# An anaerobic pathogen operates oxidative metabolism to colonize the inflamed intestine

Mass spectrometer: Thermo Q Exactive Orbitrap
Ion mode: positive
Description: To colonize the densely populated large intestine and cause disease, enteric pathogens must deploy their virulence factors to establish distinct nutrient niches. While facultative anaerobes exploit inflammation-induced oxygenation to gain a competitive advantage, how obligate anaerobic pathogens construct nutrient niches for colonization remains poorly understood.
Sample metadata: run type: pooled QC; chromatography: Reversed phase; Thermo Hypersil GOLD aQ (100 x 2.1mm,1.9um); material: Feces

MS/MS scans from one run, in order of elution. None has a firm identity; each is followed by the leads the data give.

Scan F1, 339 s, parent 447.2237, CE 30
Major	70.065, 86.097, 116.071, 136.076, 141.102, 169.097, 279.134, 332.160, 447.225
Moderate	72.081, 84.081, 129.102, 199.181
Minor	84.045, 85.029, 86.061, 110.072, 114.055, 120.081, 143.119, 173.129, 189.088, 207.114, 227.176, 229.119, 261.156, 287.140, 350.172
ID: Ion C22H31N4O6+, likely [M+H]+ of C22H30N4O6; structure open. The spectrum may be mixed.
Possible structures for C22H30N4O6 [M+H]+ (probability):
CC(NC(=O)C1CCCN1)C(=O)NC(Cc1ccc(O)cc1)C(=O)N1CCCC1C(=O)O (in silico) 0.08
CC(N)C(=O)N1CCCC1C(=O)NC(Cc1ccc(O)cc1)C(=O)N1CCCC1C(=O)O (in silico) 0.07
something else 0.85
Peak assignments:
70.065 C4H8N+
72.081 C4H10N+
84.081 C5H10N+
86.097 C5H12N+
116.071 C5H10NO2+
129.102 C6H13N2O+
136.076 C8H10NO+
141.102 C7H13N2O+
169.097 C8H13N2O2+
199.181 C11H23N2O+
207.114 C11H15N2O2+
279.134 C14H19N2O4+
332.160 C17H22N3O4+
350.172 C17H24N3O5+ loss of C5H7NO
447.225 precursor

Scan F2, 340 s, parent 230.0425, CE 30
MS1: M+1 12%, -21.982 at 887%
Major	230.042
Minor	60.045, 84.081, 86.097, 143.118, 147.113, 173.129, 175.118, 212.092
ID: Composition C10H9NNaO4+; not identified further. This ion alone may not settle the call.

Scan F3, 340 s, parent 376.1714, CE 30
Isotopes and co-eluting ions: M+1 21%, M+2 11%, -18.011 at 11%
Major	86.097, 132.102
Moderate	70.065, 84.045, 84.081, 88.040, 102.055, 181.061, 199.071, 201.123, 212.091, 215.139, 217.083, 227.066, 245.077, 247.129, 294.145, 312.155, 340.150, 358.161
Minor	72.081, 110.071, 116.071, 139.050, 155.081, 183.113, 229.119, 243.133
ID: [M+H]+ of C15H25N3O8; a weak lead is Glu-Asp-Ile, CCC(C)C(NC(=O)C(CC(=O)O)NC(=O)C(N)CCC(=O)O)C(=O)O or something close to it. Class: Polypeptides.
Possible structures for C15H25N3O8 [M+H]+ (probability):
Glu-Asp-Ile, CCC(C)C(NC(=O)C(CC(=O)O)NC(=O)C(N)CCC(=O)O)C(=O)O 0.28
Glu-Asp-Leu, CC(C)CC(NC(=O)C(CC(=O)O)NC(=O)C(N)CCC(=O)O)C(=O)O 0.05
something else 0.67
Peak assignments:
70.065 C4H8N+
84.045 C4H6NO+
84.081 C5H10N+
86.097 C5H12N+
88.040 C3H6NO2+
102.055 C4H8NO2+
132.102 C6H14NO2+
155.081 C7H11N2O2+
181.061 C8H9N2O3+
199.071 C8H11N2O4+
201.123 C9H17N2O3+
212.091 C10H14NO4+
215.139 C10H19N2O3+
217.083 C8H13N2O5+
227.066 C9H11N2O5+
245.077 C9H13N2O6+
247.129 C10H19N2O5+
294.145 C14H20N3O4+ loss of CH6O4
312.155 C14H22N3O5+ loss of CH2O2 + H2O
340.150 C15H22N3O6+ loss of 2 H2O
358.161 C15H24N3O7+ loss of H2O

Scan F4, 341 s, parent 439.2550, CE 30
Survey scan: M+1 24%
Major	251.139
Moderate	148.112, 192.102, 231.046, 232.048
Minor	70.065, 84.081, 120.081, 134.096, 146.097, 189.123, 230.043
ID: Candidate ion formulas, none certain: C21H35N4O6+, score 0.62. Top candidate: [M+H]+ of C21H34N4O6. If C21H35N4O6+: fragments: 251.139 C13H19N2O3+, 192.102 C11H14NO2+, 148.112 C10H14N+. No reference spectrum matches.

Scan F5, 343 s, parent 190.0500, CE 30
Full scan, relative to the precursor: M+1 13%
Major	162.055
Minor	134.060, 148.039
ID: Ion C10H8NO3+, likely [M+H]+ of C10H7NO3; structure open.
Possible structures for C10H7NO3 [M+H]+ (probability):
Kynurenic acid, O=C(O)c1cc(=O)c2ccccc2[nH]1 0.36
8-hydroxy-2-quinolinecarboxylic acid, O=C(O)c1ccc2cccc(O)c2n1 0.09
something else 0.55
Peak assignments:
162.055 C9H8NO2+ loss of CO

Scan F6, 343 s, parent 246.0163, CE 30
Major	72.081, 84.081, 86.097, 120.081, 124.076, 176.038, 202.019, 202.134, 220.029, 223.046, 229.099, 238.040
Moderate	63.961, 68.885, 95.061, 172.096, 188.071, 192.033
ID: Best ion formula, uncertain: C10H9KNO4+. This ion alone may not settle the call. Much of the strong signal is not assigned to this ion.

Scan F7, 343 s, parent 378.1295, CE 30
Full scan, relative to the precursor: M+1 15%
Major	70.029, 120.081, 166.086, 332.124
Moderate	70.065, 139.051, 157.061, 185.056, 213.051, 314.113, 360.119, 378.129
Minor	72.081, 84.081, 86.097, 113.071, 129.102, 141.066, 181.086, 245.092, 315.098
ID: Best ion formula, uncertain: C17H20N3O7+.
Peak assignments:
70.029 C3H4NO+
70.065 C4H8N+
120.081 C8H10N+
139.051 C6H7N2O2+
141.066 C6H9N2O2+
157.061 C6H9N2O3+
166.086 C9H12NO2+
181.086 C10H13O3+
185.056 C7H9N2O4+
213.051 C8H9N2O5+
314.113 C16H16N3O4+ loss of CH2O2 + H2O
332.124 C16H18N3O5+ loss of CH2O2
360.119 C17H18N3O6+ loss of H2O
378.129 precursor

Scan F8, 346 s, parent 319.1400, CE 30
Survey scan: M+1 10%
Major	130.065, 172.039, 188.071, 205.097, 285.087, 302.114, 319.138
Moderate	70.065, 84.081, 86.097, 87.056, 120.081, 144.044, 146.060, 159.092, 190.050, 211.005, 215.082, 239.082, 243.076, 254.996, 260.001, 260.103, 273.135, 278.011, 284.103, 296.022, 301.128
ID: [M+H]+ of C15H18N4O4; a weak lead is Asn-Trp, NC(=O)CC(N)C(=O)NC(Cc1c[nH]c2ccccc12)C(=O)O or something close to it.
Possible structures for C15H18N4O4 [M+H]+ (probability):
Asn-Trp, NC(=O)CC(N)C(=O)NC(Cc1c[nH]c2ccccc12)C(=O)O 0.59
something else 0.41
Peak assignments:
70.065 C4H8N+
84.081 C5H10N+
86.097 C5H12N+
87.056 C3H7N2O+
120.081 C8H10N+
130.065 C9H8N+
144.044 C9H6NO+
146.060 C9H8NO+
159.092 C10H11N2+
172.039 C10H6NO2+
188.071 C11H10NO2+
190.050 C10H8NO3+
205.097 C11H13N2O2+
215.082 C12H11N2O2+
239.082 C14H11N2O2+ loss of CH8N2O2
243.076 C13H11N2O3+ loss of C2H8N2O
260.103 C13H14N3O3+ loss of C2H5NO
273.135 C14H17N4O2+ loss of CH2O2
284.103 C15H14N3O3+ loss of H2O + NH3
302.114 C15H16N3O4+ loss of NH3
319.138 precursor

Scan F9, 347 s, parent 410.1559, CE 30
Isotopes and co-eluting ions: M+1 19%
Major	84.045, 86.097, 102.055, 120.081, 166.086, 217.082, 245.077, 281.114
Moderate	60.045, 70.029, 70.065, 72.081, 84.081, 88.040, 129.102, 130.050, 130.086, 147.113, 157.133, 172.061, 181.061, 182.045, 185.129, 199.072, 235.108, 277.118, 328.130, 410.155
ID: [M+H]+ of C18H23N3O8; a weak lead is Asp-Glu-Phe, NC(CC(=O)O)C(=O)NC(CCC(=O)O)C(=O)NC(Cc1ccccc1)C(=O)O or something close to it.
Possible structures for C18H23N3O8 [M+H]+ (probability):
Asp-Glu-Phe, NC(CC(=O)O)C(=O)NC(CCC(=O)O)C(=O)NC(Cc1ccccc1)C(=O)O 0.29
Glu-Asp-Phe, NC(CCC(=O)O)C(=O)NC(CC(=O)O)C(=O)NC(Cc1ccccc1)C(=O)O 0.12
something else 0.59
Peak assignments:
60.045 C2H6NO+
70.029 C3H4NO+
70.065 C4H8N+
72.081 C4H10N+
84.045 C4H6NO+
84.081 C5H10N+
86.097 C5H12N+
88.040 C3H6NO2+
102.055 C4H8NO2+
120.081 C8H10N+
129.102 C6H13N2O+
130.050 C5H8NO3+
130.086 C6H12NO2+
147.113 C6H15N2O2+
157.133 C8H17N2O+
166.086 C9H12NO2+
172.061 C7H10NO4+
181.061 C8H9N2O3+
182.045 C8H8NO4+
185.129 C9H17N2O2+
199.072 C8H11N2O4+
217.082 C8H13N2O5+
235.108 C12H15N2O3+
245.077 C9H13N2O6+
277.118 C14H17N2O4+
281.114 C13H17N2O5+
328.130 C17H18N3O4+ loss of CH6O4
410.155 precursor

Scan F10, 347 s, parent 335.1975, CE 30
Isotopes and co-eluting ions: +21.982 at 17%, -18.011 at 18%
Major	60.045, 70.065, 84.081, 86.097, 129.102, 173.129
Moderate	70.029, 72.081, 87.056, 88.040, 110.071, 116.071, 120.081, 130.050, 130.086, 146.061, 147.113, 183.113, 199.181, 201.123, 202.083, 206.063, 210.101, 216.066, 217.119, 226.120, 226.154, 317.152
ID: Fragments with one fitting formula: 173.129 C8H17N2O2+, 147.113 C6H15N2O2+, 130.086 C6H12NO2+, 130.050 C5H8NO3+, 129.102 C6H13N2O+, 120.081 C8H10N+, 116.071 C5H10NO2+, 110.071 C5H8N3+, 88.040 C3H6NO2+, 87.056 C3H7N2O+, 86.097 C5H12N+, 84.081 C5H10N+, 72.081 C4H10N+, 70.065 C4H8N+, 70.029 C3H4NO+, 60.045 C2H6NO+. Commonly read as 86.097 (leucine or isoleucine immonium), 84.081 (lysine or pipecolate immonium), 70.065 (proline immonium), though other structures fit. Candidate ion formulas, none certain: C18H27N2O4+, score 0.11. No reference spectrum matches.

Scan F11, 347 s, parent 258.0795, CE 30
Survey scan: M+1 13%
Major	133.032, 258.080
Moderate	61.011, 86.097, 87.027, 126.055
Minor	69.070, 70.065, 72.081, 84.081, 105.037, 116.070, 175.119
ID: Candidate ion formulas, none certain: C11H16NO4S+, score 0.79. If C11H16NO4S+: fragments: 133.032 C5H9O2S+, 126.055 C6H8NO2+, 116.070 C5H10NO2+, 87.027 C4H7S+, 86.097 C5H12N+, 70.065 C4H8N+, 61.011 C2H5S+. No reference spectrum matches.

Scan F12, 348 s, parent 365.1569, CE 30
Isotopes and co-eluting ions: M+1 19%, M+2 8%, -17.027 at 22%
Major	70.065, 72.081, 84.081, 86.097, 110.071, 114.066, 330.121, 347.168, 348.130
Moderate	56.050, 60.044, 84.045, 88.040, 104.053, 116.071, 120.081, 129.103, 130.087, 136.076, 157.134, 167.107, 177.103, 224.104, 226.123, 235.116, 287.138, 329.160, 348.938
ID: Best ion formula, uncertain: C15H21N6O5+. This spectrum alone may not be enough to confirm it.
Peak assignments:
56.050 C3H6N+
60.044 C2H6NO+
70.065 C4H8N+
72.081 C4H10N+
84.045 C4H6NO+
84.081 C5H10N+
86.097 C5H12N+
88.040 C3H6NO2+
110.071 C5H8N3+
114.066 C4H8N3O+
116.071 C5H10NO2+
120.081 C8H10N+
129.103 C6H13N2O+
130.087 C6H12NO2+
136.076 C8H10NO+
157.134 C8H17N2O+
167.107 C10H15O2+
177.103 C10H13N2O+
224.104 C10H14N3O3+
330.121 C15H16N5O4+ loss of H2O + NH3
348.130 C15H18N5O5+ loss of NH3

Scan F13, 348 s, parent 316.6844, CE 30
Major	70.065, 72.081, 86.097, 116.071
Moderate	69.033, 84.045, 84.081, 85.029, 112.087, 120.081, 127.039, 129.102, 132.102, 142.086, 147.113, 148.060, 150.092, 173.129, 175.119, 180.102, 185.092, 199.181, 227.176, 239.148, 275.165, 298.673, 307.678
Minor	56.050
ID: Fragments with one fitting formula: 116.071 C5H10NO2+, 112.087 C5H10N3+, 86.097 C5H12N+, 85.029 C4H5O2+, 84.081 C5H10N+, 84.045 C4H6NO+, 72.081 C4H10N+, 70.065 C4H8N+, 69.033 C4H5O+. Commonly read as 86.097 (leucine or isoleucine immonium), 84.081 (lysine or pipecolate immonium), 70.065 (proline immonium), though other structures fit. No confident formula. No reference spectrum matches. The spectrum may be mixed.

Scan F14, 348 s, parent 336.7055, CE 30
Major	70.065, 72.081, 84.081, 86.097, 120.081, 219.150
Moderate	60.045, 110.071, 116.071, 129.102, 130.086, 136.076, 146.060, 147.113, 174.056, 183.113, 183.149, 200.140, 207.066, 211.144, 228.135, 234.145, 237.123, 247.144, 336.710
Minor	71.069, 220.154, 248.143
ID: Fragments with one fitting formula: 136.076 C8H10NO+, 130.086 C6H12NO2+, 129.102 C6H13N2O+, 120.081 C8H10N+, 116.071 C5H10NO2+, 110.071 C5H8N3+, 86.097 C5H12N+, 84.081 C5H10N+, 72.081 C4H10N+, 70.065 C4H8N+, 60.045 C2H6NO+. Commonly read as 120.081 (phenylalanine immonium), 86.097 (leucine or isoleucine immonium), 84.081 (lysine or pipecolate immonium), though other structures fit. No confident formula. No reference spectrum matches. The spectrum may be mixed.

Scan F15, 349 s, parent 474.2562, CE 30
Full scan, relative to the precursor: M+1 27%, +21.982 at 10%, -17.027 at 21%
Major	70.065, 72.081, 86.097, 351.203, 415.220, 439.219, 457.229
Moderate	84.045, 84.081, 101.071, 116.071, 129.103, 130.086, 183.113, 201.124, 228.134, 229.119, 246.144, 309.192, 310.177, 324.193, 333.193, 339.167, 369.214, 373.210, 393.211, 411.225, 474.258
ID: Best ion formula, uncertain: C20H36N5O8+.
Peak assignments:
70.065 C4H8N+
72.081 C4H10N+
84.045 C4H6NO+
84.081 C5H10N+
86.097 C5H12N+
101.071 C4H9N2O+
116.071 C5H10NO2+
129.103 C6H13N2O+
130.086 C6H12NO2+
183.113 C9H15N2O2+
201.124 C9H17N2O3+
228.134 C10H18N3O3+
229.119 C10H17N2O4+
246.144 C10H20N3O4+
310.177 C15H24N3O4+
324.193 C16H26N3O4+
333.193 C17H25N4O3+
339.167 C15H23N4O5+
369.214 C17H29N4O5+
411.225 C19H31N4O6+ loss of CH5NO2
415.220 C18H31N4O7+ loss of C2H5NO
439.219 C20H31N4O7+ loss of H2O + NH3
457.229 C20H33N4O8+ loss of NH3
474.258 precursor
